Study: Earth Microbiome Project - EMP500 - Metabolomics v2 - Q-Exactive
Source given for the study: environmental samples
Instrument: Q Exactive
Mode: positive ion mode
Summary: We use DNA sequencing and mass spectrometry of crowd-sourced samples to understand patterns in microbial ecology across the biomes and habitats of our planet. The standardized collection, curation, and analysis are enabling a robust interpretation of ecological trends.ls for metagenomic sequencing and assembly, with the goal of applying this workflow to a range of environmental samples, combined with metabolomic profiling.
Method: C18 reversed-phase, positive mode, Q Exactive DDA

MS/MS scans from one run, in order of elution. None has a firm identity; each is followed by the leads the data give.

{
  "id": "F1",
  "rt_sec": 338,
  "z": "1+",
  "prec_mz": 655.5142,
  "peakList": [[67.0546, 48, "C5H7+"], [81.0700, 84, "C6H9+"], [93.0699, 51, "C7H9+"], [95.0855, 100, "C7H11+"], [99.0804, 49, "C6H11O+"], [109.1012, 55, "C8H13+"], [121.1011, 97], [133.1011, 52], [135.1167, 78], [145.1010, 44]]
}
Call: Ion formula probably C38H71O8+.

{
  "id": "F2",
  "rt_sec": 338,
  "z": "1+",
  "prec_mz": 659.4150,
  "peakList": [[81.0700, 70, "C6H9+"], [95.0855, 58, "C7H11+"], [107.0854, 41, "C8H11+"], [109.1013, 42, "C8H13+"], [121.1012, 49], [135.1164, 41], [147.1167, 41, "C11H15+"], [235.2063, 48, "C16H27O+"], [311.1638, 43, "C20H23O3+"], [371.1673, 100]]
}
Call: Ion formula probably C38H59O9+.

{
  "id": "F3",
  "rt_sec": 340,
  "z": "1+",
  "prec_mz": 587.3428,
  "peakList": [[67.0546, 52, "C5H7+"], [81.0700, 33, "C6H9+"], [95.0491, 65, "C6H7O+"], [109.1012, 71, "C8H13+"], [113.0597, 100, "C6H9O2+"], [123.1168, 29, "C9H15+"], [133.1011, 49], [151.1117, 74, "C10H15O+"], [169.1222, 45, "C10H17O2+"], [173.0807, 47, "C8H13O4+"]]
}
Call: Likely formula C30H50O11 ([M+H]+, ion C30H51O11+).

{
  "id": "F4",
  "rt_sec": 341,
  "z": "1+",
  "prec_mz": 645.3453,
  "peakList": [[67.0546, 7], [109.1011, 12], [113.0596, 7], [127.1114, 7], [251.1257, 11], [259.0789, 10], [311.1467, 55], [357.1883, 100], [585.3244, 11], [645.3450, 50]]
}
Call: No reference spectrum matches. Tentative formulas, best first: C30H54NaO13+, score 0.12. Neutral losses: C2H4O2 to 585.3244. Fragments with one fitting formula: 127.1114 C8H15O+, 113.0596 C6H9O2+, 109.1011 C8H13+, 67.0546 C5H7+.

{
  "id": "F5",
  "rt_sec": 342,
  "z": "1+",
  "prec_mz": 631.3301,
  "peakList": [[81.0701, 8, "C6H9+"], [109.1012, 25, "C8H13+"], [127.1119, 9, "C8H15O+"], [133.1012, 10], [251.1245, 12, "C12H20NaO4+"], [311.1465, 61, "C14H24NaO6+"], [343.1728, 100, "C15H28NaO7+"], [511.2875, 8, "C25H44NaO9+"], [571.3059, 9], [631.3290, 57, "C29H52NaO13+ (precursor)"]]
}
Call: Ion formula probably C29H52NaO13+.

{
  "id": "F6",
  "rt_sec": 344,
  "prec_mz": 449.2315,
  "peakList": [[81.0701, 5, "C6H9+"], [105.0335, 30, "C7H5O+"], [107.0855, 4, "C8H11+"], [109.1013, 4, "C8H13+"], [135.0804, 5, "C9H11O+"], [231.0652, 35, "C13H11O4+"], [249.0758, 25, "C13H13O5+"], [309.1121, 100, "C19H17O4+"], [363.1590, 18, "C23H23O4+"], [431.2216, 17, "C28H31O4+"]]
}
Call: Likely formula C28H32O5 ([M+H]+, ion C28H33O5+). Likely class: Benzene and substituted derivatives.

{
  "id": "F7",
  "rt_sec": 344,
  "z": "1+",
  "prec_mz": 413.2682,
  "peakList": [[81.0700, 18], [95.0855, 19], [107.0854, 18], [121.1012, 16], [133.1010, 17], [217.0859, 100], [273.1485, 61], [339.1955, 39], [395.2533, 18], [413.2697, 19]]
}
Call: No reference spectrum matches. Tentative formulas, best first: C26H37O4+, score 0.84. If C26H37O4+: peaks explained: 339.1955 C22H27O3+, 273.1485 C17H21O3+, 217.0859 C13H13O3+, 107.0854 C8H11+, 95.0855 C7H11+, 81.0700 C6H9+.

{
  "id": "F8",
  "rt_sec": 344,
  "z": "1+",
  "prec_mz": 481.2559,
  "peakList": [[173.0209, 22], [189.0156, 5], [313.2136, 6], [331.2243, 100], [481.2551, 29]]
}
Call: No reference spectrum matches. Tentative formulas, best first: C27H38NaO6+, score 0.34.

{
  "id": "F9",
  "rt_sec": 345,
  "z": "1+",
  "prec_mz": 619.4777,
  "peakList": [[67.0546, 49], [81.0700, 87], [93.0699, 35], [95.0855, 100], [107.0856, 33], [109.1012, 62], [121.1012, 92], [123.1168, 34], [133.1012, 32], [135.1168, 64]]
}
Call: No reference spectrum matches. Tentative formulas, best first: C34H67O9+, score 0.84. If right, neutral C34H66O9, [M+H]+. If C34H67O9+: fragments: 123.1168 C9H15+, 109.1012 C8H13+, 107.0856 C8H11+, 95.0855 C7H11+, 93.0699 C7H9+, 81.0700 C6H9+, 67.0546 C5H7+.

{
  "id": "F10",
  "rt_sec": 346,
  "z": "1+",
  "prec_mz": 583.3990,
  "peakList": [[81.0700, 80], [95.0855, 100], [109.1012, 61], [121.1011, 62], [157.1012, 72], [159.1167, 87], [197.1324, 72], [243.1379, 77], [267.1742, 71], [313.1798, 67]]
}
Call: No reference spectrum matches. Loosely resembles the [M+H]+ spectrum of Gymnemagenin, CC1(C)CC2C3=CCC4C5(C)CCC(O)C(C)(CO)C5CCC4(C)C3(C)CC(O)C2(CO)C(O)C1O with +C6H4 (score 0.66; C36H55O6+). Tentative formulas, best first: C36H55O6+, score 0.90. If C36H55O6+: fragments: 313.1798 C20H25O3+, 267.1742 C19H23O+, 243.1379 C16H19O2+, 197.1324 C15H17+, 157.1012 C12H13+, 109.1012 C8H13+, 95.0855 C7H11+, 81.0700 C6H9+.

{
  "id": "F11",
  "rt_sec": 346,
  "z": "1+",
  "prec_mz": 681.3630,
  "peakList": [[105.0335, 68, "C7H5O+"], [195.0288, 40, "C9H7O5+"], [219.1017, 37, "C13H15O3+"], [255.0652, 100, "C15H11O4+"], [285.1486, 23, "C18H21O3+"], [309.1122, 21, "C19H17O4+"], [311.1276, 72, "C19H19O4+"], [341.2112, 32, "C22H29O3+"], [377.1746, 61, "C24H25O4+"], [433.2373, 46, "C28H33O4+"]]
}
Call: Ion formula probably C39H53O10+.

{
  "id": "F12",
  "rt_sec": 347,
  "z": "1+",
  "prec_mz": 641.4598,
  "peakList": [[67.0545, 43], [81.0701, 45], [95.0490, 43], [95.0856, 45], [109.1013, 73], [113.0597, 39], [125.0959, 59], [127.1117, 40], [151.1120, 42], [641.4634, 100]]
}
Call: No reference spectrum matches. Tentative formulas, best first: C34H66NaO9+, score 0.27. Fragments with one fitting formula: 151.1120 C10H15O+, 127.1117 C8H15O+, 125.0959 C8H13O+, 113.0597 C6H9O2+, 109.1013 C8H13+, 95.0856 C7H11+, 95.0490 C6H7O+, 81.0701 C6H9+, 67.0545 C5H7+.

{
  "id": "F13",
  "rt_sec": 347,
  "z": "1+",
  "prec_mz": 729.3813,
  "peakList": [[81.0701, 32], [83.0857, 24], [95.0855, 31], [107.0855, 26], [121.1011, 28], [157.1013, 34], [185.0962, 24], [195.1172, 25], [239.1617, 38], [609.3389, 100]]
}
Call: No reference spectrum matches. Tentative formulas, best first: C38H58NaO12+, score 0.26. Fragments with one fitting formula: 157.1013 C12H13+, 107.0855 C8H11+, 95.0855 C7H11+, 83.0857 C6H11+, 81.0701 C6H9+.

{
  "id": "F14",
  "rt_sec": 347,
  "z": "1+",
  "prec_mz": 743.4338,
  "peakList": [[95.0856, 18, "C7H11+"], [107.0855, 16, "C8H11+"], [145.1004, 15], [159.0809, 15, "C11H11O+"], [159.1167, 15], [243.1374, 24, "C16H19O2+"], [293.2094, 24, "C16H30NaO3+"], [311.2194, 99, "C16H32NaO4+"], [353.1714, 23, "C20H26NaO4+"], [623.3914, 100, "C36H56NaO7+"]]
}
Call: Ion formula probably C40H64NaO11+.

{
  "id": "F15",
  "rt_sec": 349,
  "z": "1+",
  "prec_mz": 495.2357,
  "peakList": [[173.0210, 100, "C8H6NaO3+"], [174.0286, 20, "C8H7NaO3+•"], [215.1408, 19, "C13H20NaO+"], [242.0913, 22, "C13H15NaO3+•"], [259.1305, 17, "C14H20NaO3+"], [315.2294, 15, "C19H32NaO2+"], [327.1931, 11, "C19H28NaO3+"], [345.2036, 26, "C19H30NaO4+"], [365.1724, 40, "C21H26NaO4+"], [495.2405, 15, "C27H36NaO7+ (precursor)"]]
}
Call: Likely formula C27H36O7 ([M+Na]+, ion C27H36NaO7+). Likely class: Prenol lipids.
